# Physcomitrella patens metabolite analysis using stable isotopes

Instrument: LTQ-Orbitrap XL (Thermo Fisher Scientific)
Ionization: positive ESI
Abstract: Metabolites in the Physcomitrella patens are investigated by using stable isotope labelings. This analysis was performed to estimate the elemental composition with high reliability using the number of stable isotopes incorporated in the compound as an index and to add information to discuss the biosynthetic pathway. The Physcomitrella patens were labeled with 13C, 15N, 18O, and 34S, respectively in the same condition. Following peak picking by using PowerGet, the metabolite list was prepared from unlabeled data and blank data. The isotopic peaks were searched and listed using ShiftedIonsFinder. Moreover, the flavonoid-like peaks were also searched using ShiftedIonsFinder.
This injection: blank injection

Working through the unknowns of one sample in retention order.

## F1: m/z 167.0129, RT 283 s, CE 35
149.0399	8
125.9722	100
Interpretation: Likely inorganic or metal-containing ion.

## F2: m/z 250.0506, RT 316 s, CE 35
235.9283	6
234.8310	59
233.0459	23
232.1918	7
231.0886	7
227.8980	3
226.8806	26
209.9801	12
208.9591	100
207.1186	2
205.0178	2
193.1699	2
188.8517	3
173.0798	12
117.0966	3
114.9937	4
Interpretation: Likely inorganic or metal-containing ion. This scan alone may not settle the call.

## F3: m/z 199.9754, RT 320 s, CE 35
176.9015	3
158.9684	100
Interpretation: Likely inorganic or metal-containing ion. The spectrum may be mixed.

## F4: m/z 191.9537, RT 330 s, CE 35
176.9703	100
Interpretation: Likely inorganic or metal-containing ion.

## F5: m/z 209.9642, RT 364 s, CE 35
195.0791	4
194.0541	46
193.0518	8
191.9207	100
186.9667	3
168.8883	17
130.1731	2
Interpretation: Likely inorganic or metal-containing ion. This scan alone may not settle the call.

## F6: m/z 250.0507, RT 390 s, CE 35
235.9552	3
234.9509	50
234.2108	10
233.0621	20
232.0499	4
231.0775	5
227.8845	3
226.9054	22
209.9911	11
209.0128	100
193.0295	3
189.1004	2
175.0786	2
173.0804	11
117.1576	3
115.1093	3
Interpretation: Likely inorganic or metal-containing ion. This scan alone may not settle the call.

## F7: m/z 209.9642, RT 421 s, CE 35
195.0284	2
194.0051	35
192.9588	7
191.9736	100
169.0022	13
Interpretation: Likely inorganic or metal-containing ion. This scan alone may not settle the call.

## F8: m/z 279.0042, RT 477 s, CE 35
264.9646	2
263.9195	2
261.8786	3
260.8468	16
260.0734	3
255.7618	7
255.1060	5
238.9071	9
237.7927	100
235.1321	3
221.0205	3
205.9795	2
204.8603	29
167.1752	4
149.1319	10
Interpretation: Likely inorganic or metal-containing ion. This scan alone may not settle the call.

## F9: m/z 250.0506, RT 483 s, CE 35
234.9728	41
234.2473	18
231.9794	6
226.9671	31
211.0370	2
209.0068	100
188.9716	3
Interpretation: Likely inorganic or metal-containing ion. This scan alone may not settle the call.

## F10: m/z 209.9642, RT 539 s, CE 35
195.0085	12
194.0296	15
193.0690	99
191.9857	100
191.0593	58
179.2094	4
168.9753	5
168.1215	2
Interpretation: Likely inorganic or metal-containing ion. This scan alone may not settle the call.

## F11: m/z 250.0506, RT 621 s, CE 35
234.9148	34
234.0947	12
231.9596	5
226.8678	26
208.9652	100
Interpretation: Likely inorganic or metal-containing ion. This scan alone may not settle the call.

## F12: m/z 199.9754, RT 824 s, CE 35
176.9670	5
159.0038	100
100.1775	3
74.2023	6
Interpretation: Likely inorganic or metal-containing ion. This scan alone may not settle the call.

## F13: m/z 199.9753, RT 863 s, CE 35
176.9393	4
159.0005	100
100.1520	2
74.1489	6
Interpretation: Likely inorganic or metal-containing ion. This scan alone may not settle the call.

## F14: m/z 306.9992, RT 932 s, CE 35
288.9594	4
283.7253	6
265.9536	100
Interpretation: Likely inorganic or metal-containing ion.

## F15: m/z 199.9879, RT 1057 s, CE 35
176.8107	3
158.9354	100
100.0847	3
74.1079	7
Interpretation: Likely inorganic or metal-containing ion. The spectrum may be mixed.

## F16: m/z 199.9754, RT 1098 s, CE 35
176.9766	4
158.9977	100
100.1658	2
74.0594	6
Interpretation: Likely inorganic or metal-containing ion. This scan alone may not settle the call. The spectrum may be mixed.
